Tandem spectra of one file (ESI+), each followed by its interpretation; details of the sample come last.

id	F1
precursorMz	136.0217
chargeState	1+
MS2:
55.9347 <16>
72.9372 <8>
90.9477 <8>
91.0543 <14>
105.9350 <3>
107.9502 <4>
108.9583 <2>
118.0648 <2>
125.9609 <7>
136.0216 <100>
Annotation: Likely inorganic or metal-containing ion. Estimated probability 0.80. Elutes at 6.5 min.

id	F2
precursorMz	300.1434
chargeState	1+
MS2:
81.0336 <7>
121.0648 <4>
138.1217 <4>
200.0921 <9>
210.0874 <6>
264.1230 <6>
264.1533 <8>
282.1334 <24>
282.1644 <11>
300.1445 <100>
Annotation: Tentative composition C14H22NO6+. The call may need more than this one scan. Estimated probability 0.59. Elutes at 6.6 min.
Annotated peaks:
- m/z 81.0336 C5H5O+
- m/z 121.0648 C8H9O+
- m/z 200.0921 C9H14NO4+
- m/z 264.1230 C14H18NO4+ (2 H2O lost)
- m/z 282.1334 C14H20NO5+ (H2O lost)
- m/z 300.1445 C14H22NO6+ (precursor)

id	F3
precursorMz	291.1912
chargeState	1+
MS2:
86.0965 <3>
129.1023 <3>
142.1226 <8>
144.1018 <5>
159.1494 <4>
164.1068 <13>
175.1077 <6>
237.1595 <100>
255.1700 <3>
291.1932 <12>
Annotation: Tentative composition C13H27N2O5+. Estimated probability 0.51. Elutes at 6.8 min.
Candidates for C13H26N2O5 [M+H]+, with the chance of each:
- CCC(=O)NCCCCCNCC(=O)C(O)C(O)CO (in silico), p=13%
- something else, p=87%
Annotated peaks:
- m/z 142.1226 C8H16NO+
- m/z 144.1018 C7H14NO2+
- m/z 164.1068 C10H14NO+
- m/z 175.1077 C7H15N2O3+
- m/z 237.1595 C13H21N2O2+ (3 H2O lost)
- m/z 291.1932 C13H27N2O5+ (precursor)

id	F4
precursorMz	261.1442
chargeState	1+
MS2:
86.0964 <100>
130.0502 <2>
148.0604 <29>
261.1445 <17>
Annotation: Likely Leu-Glu, CC(C)CC(N)C(=O)NC(CCC(=O)O)C(=O)O or a close isomer (C11H20N2O5, [M+H]+). Estimated probability 0.88. Elutes at 6.8 min.
Candidates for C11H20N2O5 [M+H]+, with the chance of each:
- Leu-Glu, CC(C)CC(N)C(=O)NC(CCC(=O)O)C(=O)O, p=88%
- something else, p=12%
Annotated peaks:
- m/z 86.0964 C5H12N+
- m/z 148.0604 C5H10NO4+
- m/z 261.1445 C11H21N2O5+ (precursor)

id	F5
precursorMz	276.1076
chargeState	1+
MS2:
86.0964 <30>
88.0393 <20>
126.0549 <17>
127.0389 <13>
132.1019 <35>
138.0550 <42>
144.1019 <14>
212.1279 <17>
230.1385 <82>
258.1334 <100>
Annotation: The ion is C11H18NO7+. This ion alone may not settle the call. Elutes at 6.6 min.

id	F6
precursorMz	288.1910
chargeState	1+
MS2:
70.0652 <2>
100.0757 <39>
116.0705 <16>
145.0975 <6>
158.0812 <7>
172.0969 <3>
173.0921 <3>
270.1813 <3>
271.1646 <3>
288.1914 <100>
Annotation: [M+H]+ of C13H25N3O4; best candidate, uncertain: N1-acetyl,N8-succinylspermidine, CC(=O)NCCCNCCCCNC(=O)CCC(=O)O. Estimated probability 0.68. Elutes at 6.6 min.
Candidates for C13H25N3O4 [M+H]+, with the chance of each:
- N1-acetyl,N8-succinylspermidine, CC(=O)NCCCNCCCCNC(=O)CCC(=O)O, p=68%
- N1-succinyl,N8-acetylspermidine, CC(=O)NCCCCNCCCNC(=O)CCC(=O)O, p=6%
- something else, p=26%
Annotated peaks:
- m/z 70.0652 C4H8N+
- m/z 100.0757 C5H10NO+
- m/z 116.0705 C5H10NO2+
- m/z 145.0975 C6H13N2O2+
- m/z 158.0812 C7H12NO3+
- m/z 172.0969 C8H14NO3+
- m/z 173.0921 C7H13N2O3+
- m/z 270.1813 C13H24N3O3+ (H2O lost)
- m/z 271.1646 C13H23N2O4+ (NH3 lost)
- m/z 288.1914 C13H26N3O4+ (precursor)

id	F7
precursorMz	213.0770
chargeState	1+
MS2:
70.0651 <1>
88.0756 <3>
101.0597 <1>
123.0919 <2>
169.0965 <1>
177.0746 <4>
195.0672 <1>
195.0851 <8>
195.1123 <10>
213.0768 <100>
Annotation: Mass differences fit H2O to 195.0672. By mass alone: 123.0919 C7H11N2+, 101.0597 C5H9O2+, 70.0651 C4H8N+. Elutes at 6.7 min.

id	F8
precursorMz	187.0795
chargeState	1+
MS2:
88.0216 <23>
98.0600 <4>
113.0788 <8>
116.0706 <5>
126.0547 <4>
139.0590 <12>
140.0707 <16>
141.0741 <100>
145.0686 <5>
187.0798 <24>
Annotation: The ion is C8H12NO4+. The selected precursor is its M+1 isotope peak. Elutes at 6.6 min.

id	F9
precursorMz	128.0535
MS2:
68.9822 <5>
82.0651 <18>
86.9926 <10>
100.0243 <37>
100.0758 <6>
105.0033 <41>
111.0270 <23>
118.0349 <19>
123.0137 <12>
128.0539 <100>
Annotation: The ion is C5H7N2O2+. The selected precursor is its M+1 isotope peak. Elutes at 6.4 min.

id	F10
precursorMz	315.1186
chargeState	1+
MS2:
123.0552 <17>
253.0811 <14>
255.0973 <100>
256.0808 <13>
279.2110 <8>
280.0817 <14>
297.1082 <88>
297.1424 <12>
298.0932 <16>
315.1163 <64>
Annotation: Mass differences fit NH3 to 298.0932, H2O to 297.1082, H2O + NH3 to 280.0817, C2H4O2 to 255.0973. Candidate ion formulas, none certain: C13H19N2O7+ 0.96. If right, neutral C13H18N2O7, [M+H]+. Under C13H19N2O7+: fragment formulas: 297.1082 C13H17N2O6+, 280.0817 C13H14NO6+, 256.0808 C11H14NO6+, 255.0973 C11H15N2O5+, 253.0811 C11H13N2O5+, 123.0552 C6H7N2O+. Elutes at 6.8 min.

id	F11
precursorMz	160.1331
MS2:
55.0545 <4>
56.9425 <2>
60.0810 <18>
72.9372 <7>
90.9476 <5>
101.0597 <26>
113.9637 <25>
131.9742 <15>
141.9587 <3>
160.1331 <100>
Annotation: The ion is C8H18NO2+. Elutes at 6.5 min.

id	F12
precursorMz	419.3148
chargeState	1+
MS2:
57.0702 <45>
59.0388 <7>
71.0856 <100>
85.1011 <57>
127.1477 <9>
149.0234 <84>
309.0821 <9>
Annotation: Likely formula C26H42O4 ([M+H]+, ion C26H43O4+). Likely class: Benzene and substituted derivatives. Estimated probability 0.97. Elutes at 6.4 min.
Candidates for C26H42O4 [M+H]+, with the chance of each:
- Diisononyl phthalate, CC(C)CCCCCCOC(=O)c1ccccc1C(=O)OCCCCCCC(C)C, p=30%
- Bis(3,5,5-trimethylhexyl) phthalate, CC(CCOC(=O)c1ccccc1C(=O)OCCC(C)CC(C)(C)C)CC(C)(C)C, p=5%
- bis(2,4-dimethylheptyl) benzene-1,2-dicarboxylate, CCCC(C)CC(C)COC(=O)c1ccccc1C(=O)OCC(C)CC(C)CCC, p=3%
- something else, p=62%
Annotated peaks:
- m/z 57.0702 C4H9+
- m/z 71.0856 C5H11+
- m/z 85.1011 C6H13+
- m/z 127.1477 C9H19+
- m/z 149.0234 C8H5O3+

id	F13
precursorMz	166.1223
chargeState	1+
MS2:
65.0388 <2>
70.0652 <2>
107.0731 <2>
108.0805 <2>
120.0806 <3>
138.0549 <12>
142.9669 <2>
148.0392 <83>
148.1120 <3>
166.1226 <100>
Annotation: Tentative composition C10H16NO+. Elutes at 6.7 min.

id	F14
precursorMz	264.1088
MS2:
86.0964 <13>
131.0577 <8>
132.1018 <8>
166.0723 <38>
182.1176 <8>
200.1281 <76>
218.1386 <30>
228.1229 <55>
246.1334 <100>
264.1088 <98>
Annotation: By mass alone: 166.0723 C6H8N5O+, 132.1018 C6H14NO2+, 86.0964 C5H12N+. Elutes at 6.7 min.

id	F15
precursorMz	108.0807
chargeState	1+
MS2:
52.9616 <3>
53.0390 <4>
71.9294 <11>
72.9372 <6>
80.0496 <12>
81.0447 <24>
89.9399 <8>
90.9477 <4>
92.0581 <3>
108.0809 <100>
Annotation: The ion is C7H10N+. This scan alone may not settle the call. Elutes at 6.6 min.

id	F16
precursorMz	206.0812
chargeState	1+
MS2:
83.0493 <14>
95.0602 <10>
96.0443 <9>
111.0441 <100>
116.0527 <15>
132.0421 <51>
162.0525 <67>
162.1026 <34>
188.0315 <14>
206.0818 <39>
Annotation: Tentative composition C11H12NO3+. The call may need more than this one scan. Elutes at 6.8 min.

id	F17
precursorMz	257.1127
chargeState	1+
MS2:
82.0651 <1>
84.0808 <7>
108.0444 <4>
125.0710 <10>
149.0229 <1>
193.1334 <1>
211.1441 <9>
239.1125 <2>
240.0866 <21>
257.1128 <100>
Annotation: [M+H]+ of C11H16N2O5; best candidate, uncertain: 1-(beta-Ribofuranosyl)-1,4-dihydronicotinamide, NC(=O)C1=CN(C2OC(CO)C(O)C2O)C=CC1. Estimated probability 0.55. Elutes at 6.8 min.
Candidates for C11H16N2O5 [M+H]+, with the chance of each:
- 1-(beta-Ribofuranosyl)-1,4-dihydronicotinamide, NC(=O)C1=CN(C2OC(CO)C(O)C2O)C=CC1, p=55%
- NC(=O)C1=CN(C2(O)COC(CO)C2O)C=CC1, p=3%
- something else, p=42%
Annotated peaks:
- m/z 82.0651 C5H8N+
- m/z 84.0808 C5H10N+
- m/z 108.0444 C6H6NO+
- m/z 125.0710 C6H9N2O+
- m/z 149.0229 C8H5O3+
- m/z 240.0866 C11H14NO5+ (NH3 lost)
- m/z 257.1128 C11H17N2O5+ (precursor)

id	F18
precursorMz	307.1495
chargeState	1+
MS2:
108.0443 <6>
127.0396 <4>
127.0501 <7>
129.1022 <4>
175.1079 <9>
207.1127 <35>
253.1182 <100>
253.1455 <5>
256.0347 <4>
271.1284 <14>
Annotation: Tentative composition C12H23N2O7+. This ion alone may not settle the call. Estimated probability 0.68. Elutes at 6.8 min.
Annotated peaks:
- m/z 108.0443 C6H6NO+
- m/z 127.0396 C6H7O3+
- m/z 127.0501 C5H7N2O2+
- m/z 129.1022 C6H13N2O+
- m/z 175.1079 C7H15N2O3+
- m/z 207.1127 C11H15N2O2+
- m/z 253.1182 C12H17N2O4+ (3 H2O lost)
- m/z 271.1284 C12H19N2O5+ (2 H2O lost)

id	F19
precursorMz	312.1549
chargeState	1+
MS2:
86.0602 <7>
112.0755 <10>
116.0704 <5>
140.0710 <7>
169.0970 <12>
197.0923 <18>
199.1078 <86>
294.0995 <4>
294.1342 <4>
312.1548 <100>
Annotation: Tentative composition C14H22N3O5+. Estimated probability 0.89. Elutes at 6.8 min.
Candidates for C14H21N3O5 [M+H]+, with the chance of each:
- CC(=O)N1CCCC1C(=O)NCC(=O)N1CCCC1C(=O)O, p=15%
- something else, p=85%
Annotated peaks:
- m/z 86.0602 C4H8NO+
- m/z 112.0755 C6H10NO+
- m/z 116.0704 C5H10NO2+
- m/z 140.0710 C7H10NO2+
- m/z 169.0970 C8H13N2O2+
- m/z 197.0923 C9H13N2O3+
- m/z 199.1078 C9H15N2O3+
- m/z 312.1548 C14H22N3O5+ (precursor)

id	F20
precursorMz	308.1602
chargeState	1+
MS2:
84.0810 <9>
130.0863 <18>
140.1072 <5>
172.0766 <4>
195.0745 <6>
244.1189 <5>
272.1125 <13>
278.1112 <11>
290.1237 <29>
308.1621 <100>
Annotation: Tentative composition C15H22N3O4+. Elutes at 6.6 min.

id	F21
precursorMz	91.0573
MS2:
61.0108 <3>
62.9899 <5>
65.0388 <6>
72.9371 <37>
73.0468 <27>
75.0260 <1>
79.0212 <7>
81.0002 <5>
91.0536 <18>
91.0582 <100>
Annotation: Mass differences fit H2O to 73.0468. Elutes at 6.3 min.

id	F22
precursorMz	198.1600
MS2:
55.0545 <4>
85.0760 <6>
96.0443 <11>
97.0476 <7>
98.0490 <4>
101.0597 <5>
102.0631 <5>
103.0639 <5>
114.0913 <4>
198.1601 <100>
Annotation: Tentative composition C10H20N3O+. Estimated probability 0.51. Elutes at 6.7 min.
Annotated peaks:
- m/z 55.0545 C4H7+
- m/z 85.0760 C4H9N2+
- m/z 96.0443 C5H6NO+
- m/z 114.0913 C6H12NO+ (C4H8N2 lost)
- m/z 198.1601 C10H20N3O+ (precursor)

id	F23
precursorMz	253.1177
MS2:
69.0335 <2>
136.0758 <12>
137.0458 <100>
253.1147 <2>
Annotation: By mass alone: 136.0758 C8H10NO+. Elutes at 6.6 min.

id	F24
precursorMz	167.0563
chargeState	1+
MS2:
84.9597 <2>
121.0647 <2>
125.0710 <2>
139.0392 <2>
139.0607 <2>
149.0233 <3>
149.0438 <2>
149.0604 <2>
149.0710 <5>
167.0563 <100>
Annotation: The ion is C6H7N4O2+. This scan alone may not settle the call. Elutes at 6.7 min.

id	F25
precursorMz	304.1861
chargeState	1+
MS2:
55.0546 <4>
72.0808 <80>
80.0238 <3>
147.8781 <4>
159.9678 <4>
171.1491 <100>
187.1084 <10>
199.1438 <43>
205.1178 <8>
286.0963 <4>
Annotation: [M+H]+ of C13H25N3O5; a weak lead is Val-Val-Ser, CC(C)C(N)C(=O)NC(C(=O)NC(CO)C(=O)O)C(C)C or something close to it. Estimated probability 0.68. Elutes at 6.7 min.
Candidates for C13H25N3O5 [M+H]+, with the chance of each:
- Val-Val-Ser, CC(C)C(N)C(=O)NC(C(=O)NC(CO)C(=O)O)C(C)C, p=68%
- something else, p=32%
Annotated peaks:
- m/z 55.0546 C4H7+
- m/z 72.0808 C4H10N+
- m/z 171.1491 C9H19N2O+
- m/z 187.1084 C8H15N2O3+
- m/z 199.1438 C10H19N2O2+
- m/z 205.1178 C8H17N2O4+ (C5H9NO lost)

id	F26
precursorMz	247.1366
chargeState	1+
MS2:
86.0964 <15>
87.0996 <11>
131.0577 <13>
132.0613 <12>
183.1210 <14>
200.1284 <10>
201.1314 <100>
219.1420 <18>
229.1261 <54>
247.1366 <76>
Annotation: Mass differences fit H2O to 229.1261, CO to 219.1420, CH2O2 to 201.1314, CH2O2 + H2O to 183.1210. Elutes at 6.8 min.

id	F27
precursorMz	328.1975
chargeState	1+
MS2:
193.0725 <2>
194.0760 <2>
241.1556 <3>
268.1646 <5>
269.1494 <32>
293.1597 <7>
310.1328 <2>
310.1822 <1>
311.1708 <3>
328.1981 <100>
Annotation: Tentative composition C14H26N5O4+. Estimated probability 0.50. Elutes at 6.7 min.
Annotated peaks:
- m/z 241.1556 C12H21N2O3+ (C2H5N3O lost)
- m/z 268.1646 C13H22N3O3+ (CH4N2O lost)
- m/z 269.1494 C13H21N2O4+ (CH5N3 lost)
- m/z 293.1597 C14H21N4O3+ (H2O + NH3 lost)
- m/z 311.1708 C14H23N4O4+ (NH3 lost)
- m/z 328.1981 C14H26N5O4+ (precursor)

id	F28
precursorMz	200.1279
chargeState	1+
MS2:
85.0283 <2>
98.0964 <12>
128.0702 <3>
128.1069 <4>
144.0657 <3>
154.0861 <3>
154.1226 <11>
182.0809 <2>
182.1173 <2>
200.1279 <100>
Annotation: The ion is C10H18NO3+. This scan alone may not settle the call. Estimated probability 0.96. Elutes at 6.7 min.
Annotated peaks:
- m/z 85.0283 C4H5O2+
- m/z 98.0964 C6H12N+
- m/z 128.0702 C6H10NO2+ (C4H8O lost)
- m/z 128.1069 C7H14NO+ (C3H4O2 lost)
- m/z 144.0657 C6H10NO3+ (C4H8 lost)
- m/z 154.0861 C8H12NO2+ (C2H6O lost)
- m/z 154.1226 C9H16NO+ (CH2O2 lost)
- m/z 182.1173 C10H16NO2+ (H2O lost)
- m/z 200.1279 C10H18NO3+ (precursor)

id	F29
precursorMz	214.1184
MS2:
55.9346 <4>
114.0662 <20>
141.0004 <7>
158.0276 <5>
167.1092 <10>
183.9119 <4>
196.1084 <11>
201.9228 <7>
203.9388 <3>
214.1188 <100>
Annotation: Tentative composition C9H16N3O3+. Elutes at 6.5 min.

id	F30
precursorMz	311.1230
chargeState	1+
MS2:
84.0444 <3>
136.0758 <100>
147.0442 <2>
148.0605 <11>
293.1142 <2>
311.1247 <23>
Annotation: [M+H]+ of C14H18N2O6; a weak lead is tyrosylglutamic acid, NC(Cc1ccc(O)cc1)C(=O)NC(CCC(=O)O)C(=O)O or something close to it. Likely class: Carboxylic acids and derivatives. Estimated probability 0.54. Elutes at 6.6 min.
Candidates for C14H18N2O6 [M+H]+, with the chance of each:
- tyrosylglutamic acid, NC(Cc1ccc(O)cc1)C(=O)NC(CCC(=O)O)C(=O)O, p=54%
- something else, p=46%
Annotated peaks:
- m/z 136.0758 C8H10NO+
- m/z 148.0605 C5H10NO4+
- m/z 311.1247 C14H19N2O6+ (precursor)

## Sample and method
Species: Homo sapiens
Extract: lyophilized
Material: stool
Method: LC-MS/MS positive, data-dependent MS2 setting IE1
Treatment: omnivore diet
Title: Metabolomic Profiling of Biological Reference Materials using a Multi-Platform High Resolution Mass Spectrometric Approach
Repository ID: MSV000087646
